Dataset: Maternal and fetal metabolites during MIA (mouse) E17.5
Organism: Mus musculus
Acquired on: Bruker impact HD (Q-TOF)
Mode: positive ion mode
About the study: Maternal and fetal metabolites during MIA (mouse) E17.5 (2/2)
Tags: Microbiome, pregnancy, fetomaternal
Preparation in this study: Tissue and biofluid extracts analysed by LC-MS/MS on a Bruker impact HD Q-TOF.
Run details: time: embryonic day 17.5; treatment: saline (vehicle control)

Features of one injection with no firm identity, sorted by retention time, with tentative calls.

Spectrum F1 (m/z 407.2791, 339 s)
95.085|9 [C7H11+]
121.102|9
133.101|11 [C10H13+]
135.117|6 [C10H15+]
143.085|6 [C11H11+]
145.102|8 [C11H13+]
159.121|8
163.150|8
173.133|5 [C13H17+]
181.123|8 [C11H17O2+]
183.116|6 [C14H15+]
185.132|12 [C14H17+]
193.119|8
199.149|6
211.148|6 [C16H19+]
213.159|7
215.142|8 [C15H19O+]
225.163|7
229.159|6 [C16H21O+]
309.251|6
325.251|5
327.268|15 [C23H35O+ (loss of CH4O4)]
335.234|41
337.249|6
343.260|7
353.247|100 [C24H33O2+ (loss of 3 H2O)]
354.251|12
355.264|25
371.257|93 [C24H35O3+ (loss of 2 H2O)]
372.260|25
373.275|15
374.273|8
389.269|64 [C24H37O4+ (loss of H2O)]
390.268|18
391.284|30
392.285|10
Best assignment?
Ion C24H39O5+, likely [M+H]+ of C24H38O5; structure open. Class: Steroids and steroid derivatives. Confidence 0.73.

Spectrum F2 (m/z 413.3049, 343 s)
95.087|5
119.087|8
131.089|7
133.101|6 [C10H13+]
142.078|6 [C11H10+•]
145.100|14 [C11H13+]
155.085|5 [C12H11+]
157.099|11
159.117|16 [C12H15+]
169.103|6
171.119|8
173.134|5
182.109|6 [C14H14+•]
183.116|8 [C14H15+]
183.139|4
195.110|3
197.134|18
199.148|6 [C15H19+]
209.131|7
211.151|19
212.147|6
225.165|6
227.171|4
237.168|5
239.179|8 [C18H23+]
251.178|5 [C19H23+]
252.193|4
253.196|8 [C19H25+]
339.232|5 [C23H31O2+ (loss of C4H10O)]
354.250|4
367.272|4
377.291|7
395.293|53 [C27H39O2+ (loss of H2O)]
396.297|14
411.267|5
413.303|100 [C27H41O3+ precursor]
Identity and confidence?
The ion is C27H41O3+. This scan alone may not settle the call. Confidence 0.97.

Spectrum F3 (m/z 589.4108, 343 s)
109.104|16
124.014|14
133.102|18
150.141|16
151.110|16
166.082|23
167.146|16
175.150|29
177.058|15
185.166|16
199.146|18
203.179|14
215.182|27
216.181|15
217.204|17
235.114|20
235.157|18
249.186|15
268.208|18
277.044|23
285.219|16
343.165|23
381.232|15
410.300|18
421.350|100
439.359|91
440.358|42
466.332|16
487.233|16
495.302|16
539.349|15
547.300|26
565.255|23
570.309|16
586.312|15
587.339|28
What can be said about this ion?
The ion is C35H57O7+. This scan alone may not settle the call. Some main peaks are unassigned, so the spectrum may be mixed.

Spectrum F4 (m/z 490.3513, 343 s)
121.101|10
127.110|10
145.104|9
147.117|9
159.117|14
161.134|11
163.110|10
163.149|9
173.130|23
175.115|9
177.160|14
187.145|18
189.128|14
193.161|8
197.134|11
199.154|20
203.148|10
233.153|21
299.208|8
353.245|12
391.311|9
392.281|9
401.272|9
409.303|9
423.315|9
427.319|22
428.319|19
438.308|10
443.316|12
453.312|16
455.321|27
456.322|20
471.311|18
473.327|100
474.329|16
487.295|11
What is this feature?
Best ion formula, uncertain: C29H48NO5+.

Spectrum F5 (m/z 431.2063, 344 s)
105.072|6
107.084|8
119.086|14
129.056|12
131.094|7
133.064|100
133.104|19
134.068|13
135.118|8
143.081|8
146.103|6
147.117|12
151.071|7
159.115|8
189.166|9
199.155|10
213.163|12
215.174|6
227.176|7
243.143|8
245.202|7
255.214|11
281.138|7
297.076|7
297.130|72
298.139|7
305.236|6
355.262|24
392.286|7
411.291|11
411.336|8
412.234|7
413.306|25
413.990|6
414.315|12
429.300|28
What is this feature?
Best ion formula, uncertain: C24H31O7+. This scan alone may not settle the call.

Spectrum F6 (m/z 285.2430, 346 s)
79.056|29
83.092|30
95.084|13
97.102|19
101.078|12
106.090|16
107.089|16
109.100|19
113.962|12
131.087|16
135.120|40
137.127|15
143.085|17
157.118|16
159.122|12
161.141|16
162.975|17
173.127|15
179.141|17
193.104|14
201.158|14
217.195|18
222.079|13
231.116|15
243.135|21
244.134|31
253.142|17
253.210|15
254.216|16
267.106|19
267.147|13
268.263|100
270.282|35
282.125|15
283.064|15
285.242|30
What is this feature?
Best ion formula, uncertain: C17H33O3+. May be an in-source fragment. Some main peaks are unassigned, so the spectrum may be mixed.

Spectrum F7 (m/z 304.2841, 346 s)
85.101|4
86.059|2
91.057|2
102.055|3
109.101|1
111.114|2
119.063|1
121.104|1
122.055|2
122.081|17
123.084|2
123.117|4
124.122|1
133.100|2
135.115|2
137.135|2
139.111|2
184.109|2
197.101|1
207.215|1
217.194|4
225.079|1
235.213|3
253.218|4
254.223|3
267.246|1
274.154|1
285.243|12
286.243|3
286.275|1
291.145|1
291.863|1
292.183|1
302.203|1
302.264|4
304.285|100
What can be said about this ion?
Best ion formula, uncertain: C17H38NO3+.

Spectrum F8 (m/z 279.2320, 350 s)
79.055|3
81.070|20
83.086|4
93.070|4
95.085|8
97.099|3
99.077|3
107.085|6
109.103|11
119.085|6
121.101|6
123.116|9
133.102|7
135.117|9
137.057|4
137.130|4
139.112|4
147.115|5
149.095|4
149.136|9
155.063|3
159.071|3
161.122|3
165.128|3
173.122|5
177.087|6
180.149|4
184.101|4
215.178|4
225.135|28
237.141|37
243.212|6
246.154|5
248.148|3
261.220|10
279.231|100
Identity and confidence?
The ion is C18H31O2+.
